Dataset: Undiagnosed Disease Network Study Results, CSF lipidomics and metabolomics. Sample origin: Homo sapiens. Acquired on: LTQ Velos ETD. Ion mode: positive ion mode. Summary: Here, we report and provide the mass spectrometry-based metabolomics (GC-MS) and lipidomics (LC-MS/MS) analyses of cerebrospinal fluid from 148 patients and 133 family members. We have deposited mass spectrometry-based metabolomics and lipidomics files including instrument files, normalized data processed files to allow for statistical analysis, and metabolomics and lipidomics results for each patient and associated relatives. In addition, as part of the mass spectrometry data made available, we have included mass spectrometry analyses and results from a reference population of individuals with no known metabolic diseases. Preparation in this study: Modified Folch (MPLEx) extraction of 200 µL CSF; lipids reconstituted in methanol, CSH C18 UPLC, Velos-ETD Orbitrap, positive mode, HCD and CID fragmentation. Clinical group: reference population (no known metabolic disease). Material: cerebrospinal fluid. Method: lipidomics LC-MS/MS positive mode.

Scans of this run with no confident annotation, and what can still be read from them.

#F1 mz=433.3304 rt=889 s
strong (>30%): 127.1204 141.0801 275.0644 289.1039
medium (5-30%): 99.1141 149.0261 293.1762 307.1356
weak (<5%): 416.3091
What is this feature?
Tentative composition C27H45O4+. This scan alone may not settle the call. Much of the strong signal is not assigned to this ion.

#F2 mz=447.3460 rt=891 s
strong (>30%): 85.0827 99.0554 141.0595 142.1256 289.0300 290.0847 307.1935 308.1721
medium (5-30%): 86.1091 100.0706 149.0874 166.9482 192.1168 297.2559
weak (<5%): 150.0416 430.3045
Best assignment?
Tentative composition C28H47O4+. Much of the strong signal is not assigned to this ion.

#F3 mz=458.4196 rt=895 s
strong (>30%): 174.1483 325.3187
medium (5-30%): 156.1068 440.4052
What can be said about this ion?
Tentative composition C27H56NO4+. This scan alone may not settle the call.

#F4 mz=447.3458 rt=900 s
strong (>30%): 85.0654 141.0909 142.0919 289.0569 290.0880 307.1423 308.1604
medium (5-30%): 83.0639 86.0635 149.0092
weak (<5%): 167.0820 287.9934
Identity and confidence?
Tentative composition C28H47O4+. Much of the strong signal is not assigned to this ion.

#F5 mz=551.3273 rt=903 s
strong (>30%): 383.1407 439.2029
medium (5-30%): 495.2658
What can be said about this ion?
Tentatively bis(2,4-ditert-butylphenyl) phenyl phosphate, CC(C)(C)c1ccc(OP(=O)(Oc2ccccc2)Oc2ccc(C(C)(C)C)cc2C(C)(C)C)c(C(C)(C)C)c1 (C34H47O4P, [M+H]+). Likely class: Organic phosphoric acids and derivatives. Estimated probability 0.55.
Fragment ions: m/z 495.2658 C30H40O4P+ | m/z 439.2029 C26H32O4P+ | m/z 383.1407 C22H24O4P+
Possible structures for C34H47O4P [M+H]+ (probability): bis(2,4-ditert-butylphenyl) phenyl phosphate, CC(C)(C)c1ccc(OP(=O)(Oc2ccccc2)Oc2ccc(C(C)(C)C)cc2C(C)(C)C)c(C(C)(C)C)c1 0.55 | something else 0.45

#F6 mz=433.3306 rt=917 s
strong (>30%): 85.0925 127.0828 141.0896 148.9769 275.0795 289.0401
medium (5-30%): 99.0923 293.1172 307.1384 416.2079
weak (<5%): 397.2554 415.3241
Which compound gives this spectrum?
Tentative composition C27H45O4+. This scan alone may not settle the call. Much of the strong signal is not assigned to this ion.

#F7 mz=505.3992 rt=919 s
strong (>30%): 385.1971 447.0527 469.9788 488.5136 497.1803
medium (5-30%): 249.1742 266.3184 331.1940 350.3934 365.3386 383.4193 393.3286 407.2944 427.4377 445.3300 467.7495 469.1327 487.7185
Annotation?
Tentative composition C30H53N2O4+. This scan alone may not settle the call. Much of the strong signal is not assigned to this ion.

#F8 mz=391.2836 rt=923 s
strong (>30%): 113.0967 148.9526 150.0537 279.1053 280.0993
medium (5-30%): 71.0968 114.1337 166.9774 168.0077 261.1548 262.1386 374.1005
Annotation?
Tentative composition C24H39O4+. Much of the strong signal is not assigned to this ion.
